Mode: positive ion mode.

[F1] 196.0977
55.0548	229 = C4H7+
81.0338	162 = C5H5O+
87.0443	86 = C4H7O2+
96.0446	808 = C5H6NO+
97.0763	142
101.0600	508 = C5H9O2+ loss of C5H5NO
110.0604	127 = C6H8NO+ loss of C4H6O2
178.0868	154 = C10H12NO2+ loss of H2O
181.0600	418
196.0977	999 = C10H14NO3+ precursor
Annotation?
Ion C10H14NO3+, likely [M+H]+ of C10H13NO3; structure open. Estimated probability 0.74. It comes off at 29 s.

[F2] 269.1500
55.0548	69 = C4H7+
69.0452	185 = C3H5N2+
83.0494	18 = C5H7O+
101.0599	116 = C5H9O2+
117.0549	11 = C5H9O3+
142.0867	10 = C7H12NO2+
153.0411	129
169.0975	253 = C8H13N2O2+
170.1008	26
269.1500	999 = C13H21N2O4+ precursor
What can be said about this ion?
Ion formula probably C13H21N2O4+. Estimated probability 0.69. It comes off at 32 s.
Structure candidates for C13H21N2O4 [M]+, most likely first: 0.17 O=C(O)CCCCn1cc[n+](CCCCC(=O)O)c1 (in silico); 0.83 not listed

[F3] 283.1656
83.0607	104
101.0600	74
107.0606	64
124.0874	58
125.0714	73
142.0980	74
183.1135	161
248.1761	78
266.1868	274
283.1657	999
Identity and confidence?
By mass alone: 125.0714 C6H9N2O+, 124.0874 C6H10N3+, 107.0606 C6H7N2+, 101.0600 C5H9O2+, 83.0607 C4H7N2+. It comes off at 43 s.

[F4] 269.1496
70.0656	97 = C4H8N+
101.0600	72 = C5H9O2+
107.0495	66 = C7H7O+
127.0394	107 = C6H7O3+
140.0712	312 = C7H10NO2+
164.0709	80 = C9H10NO2+
184.0612	97 = C8H10NO4+ loss of C5H11N
251.1396	112 = C13H19N2O3+ loss of H2O
252.1348	58
269.1499	999 = C13H21N2O4+ precursor
What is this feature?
Ion formula probably C13H21N2O4+. This scan alone may not settle the call. Estimated probability 0.67. It comes off at 44 s.

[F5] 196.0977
96.0446	330 = C5H6NO+
101.0600	144 = C5H9O2+ loss of C5H5NO
111.0920	226
119.0496	151 = C8H7O+ loss of C2H7NO2
136.0763	999 = C8H10NO+ loss of C2H4O2
137.0603	501 = C8H9O2+ loss of C2H5NO
147.0445	139 = C9H7O2+ loss of CH7NO
178.0869	118 = C10H12NO2+ loss of H2O
179.0708	297 = C10H11O3+ loss of NH3
196.0977	717 = C10H14NO3+ precursor
What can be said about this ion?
Tentatively Tyrosine methyl ester, COC(=O)C(N)Cc1ccc(O)cc1 (C10H13NO3, [M+H]+). Likely class: Carboxylic acids and derivatives. This scan alone may not settle the call. Estimated probability 0.51. It comes off at 40 s.
Structure candidates for C10H13NO3 [M+H]+, most likely first: 0.51 Tyrosine methyl ester, COC(=O)C(N)Cc1ccc(O)cc1; 0.49 not listed

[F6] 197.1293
55.0548	59 = C4H7+
81.0338	267 = C5H5O+
83.0494	25 = C5H7O+
96.0445	27 = C5H6NO+
97.0762	423 = C5H9N2+
98.0796	28
101.0600	85 = C5H9O2+ loss of C5H8N2
152.0710	36 = C8H10NO2+ loss of C2H7N
180.0660	35
197.1292	999 = C10H17N2O2+ precursor
Which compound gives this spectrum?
Ion formula probably C10H17N2O2+. Estimated probability 0.59. It comes off at 32 s.

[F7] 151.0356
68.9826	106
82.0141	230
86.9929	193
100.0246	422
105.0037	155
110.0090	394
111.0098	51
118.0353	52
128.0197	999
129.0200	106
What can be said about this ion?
Likely magnesium adduct ion: MgC5H7N2O2+. Estimated probability 0.79. It comes off at 4 s.

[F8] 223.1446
55.0548	217 = C4H7+
101.0600	488 = C5H9O2+
107.0494	225 = C7H7O+
108.0447	154 = C6H6NO+
118.0866	146 = C5H12NO2+
120.0812	436 = C8H10N+
123.0921	506 = C7H11N2+
125.0714	240 = C6H9N2O+ loss of C6H10O
178.0867	185 = C10H12NO2+ loss of C2H7N
223.1445	999 = C12H19N2O2+ precursor
Which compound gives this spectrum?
Ion formula probably C12H19N2O2+. Estimated probability 0.87. It comes off at 38 s.

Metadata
Sample origin: Homo sapiens
Acquired on: Q Exactive
This injection: treatment: vegan diet; material: feces; material form: lyophilized; extract: methanol-water (1:1); method: Q Exactive, C18 reverse phase, positive mode
Project: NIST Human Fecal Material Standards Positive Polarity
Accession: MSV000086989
